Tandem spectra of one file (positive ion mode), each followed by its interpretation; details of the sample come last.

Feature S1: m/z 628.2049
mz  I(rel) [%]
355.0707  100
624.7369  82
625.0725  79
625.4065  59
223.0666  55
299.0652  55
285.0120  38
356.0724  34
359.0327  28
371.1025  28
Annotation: Likely siloxane background ion. RT = 9.1 min

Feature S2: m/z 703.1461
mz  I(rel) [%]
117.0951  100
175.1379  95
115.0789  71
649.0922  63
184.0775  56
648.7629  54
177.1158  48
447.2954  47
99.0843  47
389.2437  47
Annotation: Likely siloxane background ion. This scan alone may not settle the call. RT = 9.5 min

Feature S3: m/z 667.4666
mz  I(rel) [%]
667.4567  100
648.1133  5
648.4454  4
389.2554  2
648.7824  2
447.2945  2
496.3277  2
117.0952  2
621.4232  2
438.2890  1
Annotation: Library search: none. No confident formula. Neutral losses: C2H6O to 621.4232. RT = 10.9 min

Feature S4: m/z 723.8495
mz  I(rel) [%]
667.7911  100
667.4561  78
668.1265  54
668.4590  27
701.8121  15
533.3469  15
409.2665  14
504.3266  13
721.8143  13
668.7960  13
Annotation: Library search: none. No confident formula. Neutral losses: C4H8 to 667.7911. RT = 11.0 min

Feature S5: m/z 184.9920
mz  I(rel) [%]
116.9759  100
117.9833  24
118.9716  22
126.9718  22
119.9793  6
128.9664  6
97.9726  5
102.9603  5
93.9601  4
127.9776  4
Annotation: Likely inorganic or metal-containing ion. RT = 12.3 min

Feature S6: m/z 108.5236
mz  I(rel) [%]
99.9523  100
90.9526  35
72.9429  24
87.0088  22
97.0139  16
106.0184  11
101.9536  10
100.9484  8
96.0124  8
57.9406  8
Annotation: Likely inorganic or metal-containing ion. RT = 12.4 min

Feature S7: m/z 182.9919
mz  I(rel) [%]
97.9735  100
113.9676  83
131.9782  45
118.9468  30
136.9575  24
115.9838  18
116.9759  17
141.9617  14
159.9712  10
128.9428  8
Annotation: Likely inorganic or metal-containing ion. RT = 12.5 min

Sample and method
Species: Mus musculus
Instrument: impact
Material: feces
Health: Chagas disease (infected)
Treatment: Trypanosoma cruzi infection (CL+Luc)
Time: day 17 post-infection
Extract: 50% methanol
Infection phase: post
Method: LC-MS C18 positive ESI, maXis Impact
Latitude and longitude as deposited: 32.84 N, 117.26 W
Accession: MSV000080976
